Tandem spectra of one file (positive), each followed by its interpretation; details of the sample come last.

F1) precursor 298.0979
136.062: 100 C5H6N5+ protonated adenine | 137.059: 16 C8H9O2+ | 137.065: 51
Interpretation: [M+H]+ of C11H15N5O3S, probably 5'-methylthioadenosine, CSCC1OC(n2cnc3c(N)ncnc32)C(O)C1O. Class: 5'-deoxyribonucleosides. Retention 3.2 min.
Ranked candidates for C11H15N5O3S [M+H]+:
5'-methylthioadenosine, CSCC1OC(n2cnc3c(N)ncnc32)C(O)C1O (89%)
none of these (11%)

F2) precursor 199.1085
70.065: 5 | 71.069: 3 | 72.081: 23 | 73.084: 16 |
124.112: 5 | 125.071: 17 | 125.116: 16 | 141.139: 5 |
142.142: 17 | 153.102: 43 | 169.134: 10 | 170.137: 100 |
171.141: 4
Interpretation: C9H15N2O3+; most likely C9H14N2O3 as [M+H]+. No structure assigned. Much of the strong signal is not assigned to this ion. Retention 4.4 min.

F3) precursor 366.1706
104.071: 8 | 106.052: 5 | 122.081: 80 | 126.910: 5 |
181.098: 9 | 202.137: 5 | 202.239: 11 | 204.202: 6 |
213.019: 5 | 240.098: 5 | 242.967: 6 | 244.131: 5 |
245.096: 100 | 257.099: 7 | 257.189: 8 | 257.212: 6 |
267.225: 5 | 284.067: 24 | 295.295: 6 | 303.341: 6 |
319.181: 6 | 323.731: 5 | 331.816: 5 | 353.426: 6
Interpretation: Tentative formulas, best first: C22H24NO4+ (32% of fragment height). Low-mass fragments fit 122.081 C4H12NO3+, 104.071 C4H10NO2+. Retention 2.0 min.

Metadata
Organism: Pseudonocardia
Preparation in this study: Bacterial isolates cultured, extracted, and analysed by LC-MS on a Thermo Exactive mass spectrometer with Dionex UltiMate 3000 U-HPLC.
Strain: KRD181
Study: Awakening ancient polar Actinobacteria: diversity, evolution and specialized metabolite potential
